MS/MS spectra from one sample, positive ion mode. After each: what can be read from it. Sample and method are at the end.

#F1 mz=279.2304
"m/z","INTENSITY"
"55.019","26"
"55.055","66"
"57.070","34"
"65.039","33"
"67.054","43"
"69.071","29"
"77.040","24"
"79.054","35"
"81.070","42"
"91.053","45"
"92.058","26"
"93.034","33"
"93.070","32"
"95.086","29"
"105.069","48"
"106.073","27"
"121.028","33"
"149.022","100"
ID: The ion is C18H31O2+. Eluted at 2201 s.
Annotated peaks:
m/z 55.019 C3H3O+
m/z 55.055 C4H7+
m/z 57.070 C4H9+
m/z 65.039 C5H5+
m/z 67.054 C5H7+
m/z 69.071 C5H9+
m/z 77.040 C6H5+
m/z 79.054 C6H7+
m/z 81.070 C6H9+ (loss of C12H22O2)
m/z 91.053 C7H7+ (loss of C11H24O2)
m/z 93.034 C6H5O+ (loss of C12H26O)
m/z 93.070 C7H9+ (loss of C11H22O2)
m/z 95.086 C7H11+ (loss of C11H20O2)
m/z 105.069 C8H9+ (loss of C10H22O2)

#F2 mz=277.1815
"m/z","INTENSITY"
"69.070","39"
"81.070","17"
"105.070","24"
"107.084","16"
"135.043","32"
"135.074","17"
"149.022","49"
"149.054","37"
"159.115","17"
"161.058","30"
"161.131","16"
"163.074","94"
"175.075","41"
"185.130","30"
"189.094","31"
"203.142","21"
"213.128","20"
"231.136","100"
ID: Ion C17H25O3+, likely [M+H]+ of C17H24O3; structure open. Eluted at 2204 s.
Candidates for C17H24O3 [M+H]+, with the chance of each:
CCOC12C=C3CCCC(C)C3(C)CC1=C(C)C(=O)O2: 10%
C=C1CCCC2(C)CC3(OCC)OC(=O)C(C)=C3CC12: 4%
something else: 86%
Annotated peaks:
m/z 69.070 C5H9+
m/z 81.070 C6H9+ (loss of C11H16O3)
m/z 105.070 C8H9+ (loss of C9H16O3)
m/z 107.084 C8H11+ (loss of C9H14O3)
m/z 135.043 C8H7O2+ (loss of C9H18O)
m/z 149.022 C8H5O3+ (loss of C9H20)
m/z 159.115 C12H15+ (loss of C5H10O3)
m/z 161.058 C10H9O2+ (loss of C7H16O)
m/z 161.131 C12H17+ (loss of C5H8O3)
m/z 163.074 C10H11O2+ (loss of C7H14O)
m/z 175.075 C11H11O2+ (loss of C6H14O)
m/z 185.130 C14H17+ (loss of C3H8O3)
m/z 203.142 C14H19O+ (loss of C3H6O2)
m/z 213.128 C15H17O+ (loss of C2H8O2)
m/z 231.136 C15H19O2+ (loss of C2H6O)

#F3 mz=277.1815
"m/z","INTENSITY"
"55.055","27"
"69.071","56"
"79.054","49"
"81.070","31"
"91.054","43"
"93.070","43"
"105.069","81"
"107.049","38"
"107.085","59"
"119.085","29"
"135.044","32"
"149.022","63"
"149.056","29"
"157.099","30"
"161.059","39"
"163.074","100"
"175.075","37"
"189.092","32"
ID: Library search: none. No formula scored well. Low-mass fragments fit 119.085 C9H11+, 105.069 C8H9+, 93.070 C7H9+, 91.054 C7H7+, 81.070 C6H9+, 69.071 C5H9+, 55.055 C4H7+. Often a marker: 91.054 (benzyl or tropylium); isomers are possible. Eluted at 2205 s.

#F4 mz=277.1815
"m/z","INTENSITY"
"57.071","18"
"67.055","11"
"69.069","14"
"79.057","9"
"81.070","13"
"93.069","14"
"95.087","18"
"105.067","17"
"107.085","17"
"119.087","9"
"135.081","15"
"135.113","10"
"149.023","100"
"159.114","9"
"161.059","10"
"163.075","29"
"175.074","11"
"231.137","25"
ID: Ion C17H25O3+, likely [M+H]+ of C17H24O3; structure open. Likely class: Prenol lipids. Eluted at 2214 s.
Candidates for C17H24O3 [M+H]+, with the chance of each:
CCOC12C=C3CCCC(C)C3(C)CC1=C(C)C(=O)O2: 10%
C=C1CCCC2(C)CC3(OCC)OC(=O)C(C)=C3CC12: 4%
something else: 86%
Annotated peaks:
m/z 57.071 C4H9+
m/z 67.055 C5H7+
m/z 69.069 C5H9+
m/z 81.070 C6H9+ (loss of C11H16O3)
m/z 93.069 C7H9+ (loss of C10H16O3)
m/z 107.085 C8H11+ (loss of C9H14O3)
m/z 135.081 C9H11O+ (loss of C8H14O2)
m/z 149.023 C8H5O3+ (loss of C9H20)
m/z 161.059 C10H9O2+ (loss of C7H16O)
m/z 163.075 C10H11O2+ (loss of C7H14O)
m/z 175.074 C11H11O2+ (loss of C6H14O)
m/z 231.137 C15H19O2+ (loss of C2H6O)

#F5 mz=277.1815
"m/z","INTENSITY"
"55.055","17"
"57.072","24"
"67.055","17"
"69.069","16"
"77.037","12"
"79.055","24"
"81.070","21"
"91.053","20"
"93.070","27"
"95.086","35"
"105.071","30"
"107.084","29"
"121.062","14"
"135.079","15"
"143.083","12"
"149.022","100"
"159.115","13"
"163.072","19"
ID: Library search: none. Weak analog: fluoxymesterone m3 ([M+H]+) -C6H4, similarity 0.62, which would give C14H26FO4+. Candidate ion formulas, none certain: C14H29O3S+, score 0.29. Low-mass fragments fit 95.086 C7H11+, 93.070 C7H9+, 81.070 C6H9+, 79.055 C6H7+, 69.069 C5H9+, 67.055 C5H7+, 55.055 C4H7+. Eluted at 2215 s.

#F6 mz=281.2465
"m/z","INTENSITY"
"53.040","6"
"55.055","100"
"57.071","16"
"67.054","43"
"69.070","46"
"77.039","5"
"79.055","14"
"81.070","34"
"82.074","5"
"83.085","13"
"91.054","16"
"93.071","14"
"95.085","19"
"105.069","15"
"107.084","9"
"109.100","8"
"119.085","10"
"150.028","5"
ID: The ion is C18H33O2+. Likely class: Fatty Acyls. Eluted at 2217 s.
Annotated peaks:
m/z 55.055 C4H7+
m/z 67.054 C5H7+
m/z 69.070 C5H9+
m/z 77.039 C6H5+
m/z 79.055 C6H7+
m/z 81.070 C6H9+
m/z 83.085 C6H11+ (loss of C12H22O2)
m/z 91.054 C7H7+ (loss of C11H26O2)
m/z 95.085 C7H11+ (loss of C11H22O2)
m/z 105.069 C8H9+ (loss of C10H24O2)
m/z 107.084 C8H11+ (loss of C10H22O2)
m/z 109.100 C8H13+ (loss of C10H20O2)
m/z 119.085 C9H11+ (loss of C9H22O2)

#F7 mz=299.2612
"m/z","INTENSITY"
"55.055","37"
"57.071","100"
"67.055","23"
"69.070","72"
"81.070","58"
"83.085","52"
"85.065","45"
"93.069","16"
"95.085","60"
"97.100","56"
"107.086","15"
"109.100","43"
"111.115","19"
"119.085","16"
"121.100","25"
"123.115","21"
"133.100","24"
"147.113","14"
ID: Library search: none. No formula scored well. Low-mass fragments fit 97.100 C7H13+, 95.085 C7H11+, 83.085 C6H11+, 81.070 C6H9+, 69.070 C5H9+, 67.055 C5H7+, 57.071 C4H9+, 55.055 C4H7+. Eluted at 2217 s.

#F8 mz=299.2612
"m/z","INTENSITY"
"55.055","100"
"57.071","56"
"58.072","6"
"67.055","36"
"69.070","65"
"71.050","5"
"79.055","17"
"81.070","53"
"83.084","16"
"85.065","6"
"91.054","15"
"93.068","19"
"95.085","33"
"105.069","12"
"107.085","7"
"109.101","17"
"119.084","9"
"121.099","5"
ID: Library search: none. No formula scored well. Low-mass fragments fit 95.085 C7H11+, 91.054 C7H7+, 83.084 C6H11+, 81.070 C6H9+, 79.055 C6H7+, 69.070 C5H9+, 67.055 C5H7+, 57.071 C4H9+, 55.055 C4H7+. Eluted at 2218 s.

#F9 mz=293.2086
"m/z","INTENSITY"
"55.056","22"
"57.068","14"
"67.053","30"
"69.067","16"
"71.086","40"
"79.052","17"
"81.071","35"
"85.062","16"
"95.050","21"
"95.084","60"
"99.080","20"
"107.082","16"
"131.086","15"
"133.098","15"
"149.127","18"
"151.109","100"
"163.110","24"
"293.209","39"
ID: The ion is C18H29O3+. A better scan would help confirm this. Eluted at 2220 s.

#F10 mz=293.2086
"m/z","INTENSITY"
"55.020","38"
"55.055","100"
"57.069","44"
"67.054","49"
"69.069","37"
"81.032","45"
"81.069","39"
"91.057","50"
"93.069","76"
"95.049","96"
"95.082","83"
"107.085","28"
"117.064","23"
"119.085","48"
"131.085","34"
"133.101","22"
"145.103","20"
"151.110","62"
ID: Ion C18H29O3+, likely [M+H]+ of C18H28O3; structure open. Eluted at 2220 s.
Annotated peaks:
m/z 55.055 C4H7+
m/z 57.069 C4H9+
m/z 67.054 C5H7+
m/z 69.069 C5H9+
m/z 81.032 C5H5O+
m/z 81.069 C6H9+
m/z 93.069 C7H9+
m/z 95.049 C6H7O+ (loss of C12H22O2)
m/z 107.085 C8H11+ (loss of C10H18O3)
m/z 119.085 C9H11+ (loss of C9H18O3)
m/z 151.110 C10H15O+ (loss of C8H14O2)

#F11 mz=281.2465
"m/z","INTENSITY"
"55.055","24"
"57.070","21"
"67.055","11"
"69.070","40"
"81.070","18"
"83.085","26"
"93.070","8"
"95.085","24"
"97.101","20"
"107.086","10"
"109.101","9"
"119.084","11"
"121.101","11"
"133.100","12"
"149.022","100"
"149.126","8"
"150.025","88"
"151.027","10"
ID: The ion is C18H33O2+. This ion alone may not settle the call. Eluted at 2223 s.
Annotated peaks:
m/z 55.055 C4H7+
m/z 57.070 C4H9+
m/z 67.055 C5H7+
m/z 69.070 C5H9+
m/z 81.070 C6H9+
m/z 83.085 C6H11+ (loss of C12H22O2)
m/z 93.070 C7H9+ (loss of C11H24O2)
m/z 95.085 C7H11+ (loss of C11H22O2)
m/z 97.101 C7H13+ (loss of C11H20O2)
m/z 107.086 C8H11+ (loss of C10H22O2)
m/z 109.101 C8H13+ (loss of C10H20O2)
m/z 119.084 C9H11+ (loss of C9H22O2)

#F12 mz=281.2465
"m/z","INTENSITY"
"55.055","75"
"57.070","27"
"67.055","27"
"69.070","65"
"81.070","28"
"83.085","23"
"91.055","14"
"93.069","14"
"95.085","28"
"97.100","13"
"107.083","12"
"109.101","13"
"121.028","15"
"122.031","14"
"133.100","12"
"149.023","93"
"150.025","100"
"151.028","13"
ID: The ion is C18H33O2+. This ion alone may not settle the call. Eluted at 2223 s.
Annotated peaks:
m/z 55.055 C4H7+
m/z 57.070 C4H9+
m/z 67.055 C5H7+
m/z 69.070 C5H9+
m/z 81.070 C6H9+
m/z 83.085 C6H11+ (loss of C12H22O2)
m/z 91.055 C7H7+ (loss of C11H26O2)
m/z 93.069 C7H9+ (loss of C11H24O2)
m/z 95.085 C7H11+ (loss of C11H22O2)
m/z 97.100 C7H13+ (loss of C11H20O2)
m/z 109.101 C8H13+ (loss of C10H20O2)

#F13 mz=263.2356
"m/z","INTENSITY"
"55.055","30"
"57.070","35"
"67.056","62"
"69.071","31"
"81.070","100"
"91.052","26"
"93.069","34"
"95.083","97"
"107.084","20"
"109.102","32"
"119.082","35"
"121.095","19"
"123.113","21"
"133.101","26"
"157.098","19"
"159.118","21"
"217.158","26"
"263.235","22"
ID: The ion is C18H31O+. Some main peaks are unassigned, so the spectrum may be mixed. Eluted at 2226 s.

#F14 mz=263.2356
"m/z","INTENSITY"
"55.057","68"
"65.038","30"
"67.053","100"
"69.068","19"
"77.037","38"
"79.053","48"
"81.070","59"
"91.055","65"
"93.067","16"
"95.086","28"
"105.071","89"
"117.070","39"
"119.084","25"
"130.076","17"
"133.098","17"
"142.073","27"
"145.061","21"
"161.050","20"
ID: Ion C18H31O+, likely [M+H]+ of C18H30O; structure open. Eluted at 2226 s.
Annotated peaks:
m/z 65.038 C5H5+ (loss of C13H26O)
m/z 67.053 C5H7+ (loss of C13H24O)
m/z 69.068 C5H9+ (loss of C13H22O)
m/z 77.037 C6H5+ (loss of C12H26O)
m/z 79.053 C6H7+ (loss of C12H24O)
m/z 81.070 C6H9+ (loss of C12H22O)
m/z 91.055 C7H7+ (loss of C11H24O)
m/z 95.086 C7H11+ (loss of C11H20O)
m/z 105.071 C8H9+ (loss of C10H22O)
m/z 117.070 C9H9+ (loss of C9H22O)
m/z 119.084 C9H11+ (loss of C9H20O)

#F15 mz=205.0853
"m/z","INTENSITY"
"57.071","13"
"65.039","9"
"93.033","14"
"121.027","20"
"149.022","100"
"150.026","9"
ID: Likely Monobutyl phthalate, CCCCOC(=O)c1ccccc1C(=O)O (C12H14O4, [M+H-H2O]+). Likely class: Benzene and substituted derivatives. Eluted at 2228 s.
Candidates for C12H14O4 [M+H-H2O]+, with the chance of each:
Monobutyl phthalate, CCCCOC(=O)c1ccccc1C(=O)O: 81%
something else: 19%
Annotated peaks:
m/z 57.071 C4H9+ (loss of C8H4O3)
m/z 65.039 C5H5+ (loss of C7H8O3)
m/z 93.033 C6H5O+ (loss of C6H8O2)
m/z 121.027 C7H5O2+ (loss of C5H8O)
m/z 149.022 C8H5O3+ (loss of C4H8)

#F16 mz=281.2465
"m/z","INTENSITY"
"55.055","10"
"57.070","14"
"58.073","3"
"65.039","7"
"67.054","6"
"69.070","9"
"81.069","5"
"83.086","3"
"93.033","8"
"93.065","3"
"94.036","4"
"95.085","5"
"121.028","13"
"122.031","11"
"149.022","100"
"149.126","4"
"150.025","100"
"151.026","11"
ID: The ion is C18H33O2+. A better scan would help confirm this. Some main peaks are unassigned, so the spectrum may be mixed. Eluted at 2230 s.

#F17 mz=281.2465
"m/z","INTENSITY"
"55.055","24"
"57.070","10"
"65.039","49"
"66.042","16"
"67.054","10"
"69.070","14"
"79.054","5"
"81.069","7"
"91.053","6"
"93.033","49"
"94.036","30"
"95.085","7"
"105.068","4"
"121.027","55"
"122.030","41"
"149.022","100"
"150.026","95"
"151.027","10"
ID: The ion is C18H33O2+. A better scan would help confirm this. Some main peaks are unassigned, so the spectrum may be mixed. Eluted at 2230 s.

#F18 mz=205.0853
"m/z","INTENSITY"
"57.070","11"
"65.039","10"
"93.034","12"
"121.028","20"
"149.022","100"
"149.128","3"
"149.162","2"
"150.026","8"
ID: Likely Monobutyl phthalate, CCCCOC(=O)c1ccccc1C(=O)O (C12H14O4, [M+H-H2O]+). Likely class: Benzene and substituted derivatives. Eluted at 2234 s.
Candidates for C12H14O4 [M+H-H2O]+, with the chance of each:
Monobutyl phthalate, CCCCOC(=O)c1ccccc1C(=O)O: 81%
something else: 19%
Annotated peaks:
m/z 57.070 C4H9+ (loss of C8H4O3)
m/z 65.039 C5H5+ (loss of C7H8O3)
m/z 93.034 C6H5O+ (loss of C6H8O2)
m/z 121.028 C7H5O2+ (loss of C5H8O)
m/z 149.022 C8H5O3+ (loss of C4H8)

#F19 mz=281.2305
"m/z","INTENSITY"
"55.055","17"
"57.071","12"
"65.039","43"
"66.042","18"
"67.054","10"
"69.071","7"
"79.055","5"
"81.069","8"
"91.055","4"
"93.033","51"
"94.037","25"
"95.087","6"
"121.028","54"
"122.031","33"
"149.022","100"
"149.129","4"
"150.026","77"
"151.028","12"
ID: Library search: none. No formula scored well. Low-mass fragments fit 81.069 C6H9+, 69.071 C5H9+, 67.054 C5H7+, 65.039 C5H5+, 57.071 C4H9+, 55.055 C4H7+. Eluted at 2237 s.

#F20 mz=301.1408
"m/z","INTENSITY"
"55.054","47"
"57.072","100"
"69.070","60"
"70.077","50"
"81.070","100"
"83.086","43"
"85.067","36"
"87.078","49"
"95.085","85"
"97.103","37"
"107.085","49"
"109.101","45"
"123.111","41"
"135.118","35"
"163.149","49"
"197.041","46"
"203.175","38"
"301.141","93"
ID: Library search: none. No formula scored well. Low-mass fragments fit 163.149 C12H19+, 109.101 C8H13+, 107.085 C8H11+, 83.086 C6H11+, 81.070 C6H9+, 69.070 C5H9+, 55.054 C4H7+. Eluted at 2239 s.

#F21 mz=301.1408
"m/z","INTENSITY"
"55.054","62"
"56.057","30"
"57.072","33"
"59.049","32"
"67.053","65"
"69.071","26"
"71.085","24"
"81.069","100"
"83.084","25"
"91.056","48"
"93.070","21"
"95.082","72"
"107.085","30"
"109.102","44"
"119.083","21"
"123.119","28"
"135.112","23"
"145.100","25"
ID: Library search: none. No formula scored well. Low-mass fragments fit 109.102 C8H13+, 107.085 C8H11+, 93.070 C7H9+, 83.084 C6H11+, 71.085 C5H11+, 69.071 C5H9+, 59.049 C3H7O+, 55.054 C4H7+. Eluted at 2239 s.

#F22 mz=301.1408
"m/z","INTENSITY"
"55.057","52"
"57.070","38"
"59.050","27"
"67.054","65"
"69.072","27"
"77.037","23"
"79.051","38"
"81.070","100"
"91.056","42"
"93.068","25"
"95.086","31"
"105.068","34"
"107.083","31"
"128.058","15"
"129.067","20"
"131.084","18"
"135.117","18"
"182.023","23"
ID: Tentative composition C18H21O4+. Some main peaks are unassigned, so the spectrum may be mixed. Eluted at 2240 s.

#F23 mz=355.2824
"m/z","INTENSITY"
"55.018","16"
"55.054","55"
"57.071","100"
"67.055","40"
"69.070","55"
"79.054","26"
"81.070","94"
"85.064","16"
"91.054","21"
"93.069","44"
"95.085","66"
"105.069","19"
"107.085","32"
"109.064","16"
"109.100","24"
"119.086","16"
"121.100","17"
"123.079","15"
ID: The ion is C21H39O4+. A better scan would help confirm this. Eluted at 2241 s.
Annotated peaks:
m/z 55.018 C3H3O+
m/z 55.054 C4H7+
m/z 57.071 C4H9+
m/z 67.055 C5H7+
m/z 69.070 C5H9+
m/z 79.054 C6H7+
m/z 81.070 C6H9+
m/z 85.064 C5H9O+
m/z 91.054 C7H7+
m/z 93.069 C7H9+
m/z 95.085 C7H11+
m/z 105.069 C8H9+
m/z 107.085 C8H11+
m/z 109.064 C7H9O+
m/z 109.100 C8H13+
m/z 119.086 C9H11+
m/z 123.079 C8H11O+

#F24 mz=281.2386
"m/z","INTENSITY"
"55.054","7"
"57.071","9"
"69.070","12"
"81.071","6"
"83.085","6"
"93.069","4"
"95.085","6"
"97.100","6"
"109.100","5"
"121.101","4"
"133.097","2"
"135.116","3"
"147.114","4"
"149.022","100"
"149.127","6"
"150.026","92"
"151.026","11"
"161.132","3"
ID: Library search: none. No formula scored well. Low-mass fragments fit 81.071 C6H9+, 69.070 C5H9+, 55.054 C4H7+. Eluted at 2241 s.

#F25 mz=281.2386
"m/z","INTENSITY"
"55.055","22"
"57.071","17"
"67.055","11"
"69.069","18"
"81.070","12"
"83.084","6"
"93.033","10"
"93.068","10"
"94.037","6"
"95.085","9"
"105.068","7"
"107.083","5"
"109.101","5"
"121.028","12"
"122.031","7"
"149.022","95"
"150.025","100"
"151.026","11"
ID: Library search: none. No formula scored well. Low-mass fragments fit 81.070 C6H9+, 69.069 C5H9+, 67.055 C5H7+, 57.071 C4H9+, 55.055 C4H7+. Eluted at 2241 s.

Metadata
Organism or sample type: Sarcandra hainanensis
Mass spectrometer: 6520B Q-TOF LC/MS
Preparation in this study: Plant extract analysed by UPLC-MS/MS on an Agilent 6520B Q-TOF in positive mode, with separate acquisitions for precursor ranges 200-400, 400-600 and 600-1000.
This injection: material: plant extract
Data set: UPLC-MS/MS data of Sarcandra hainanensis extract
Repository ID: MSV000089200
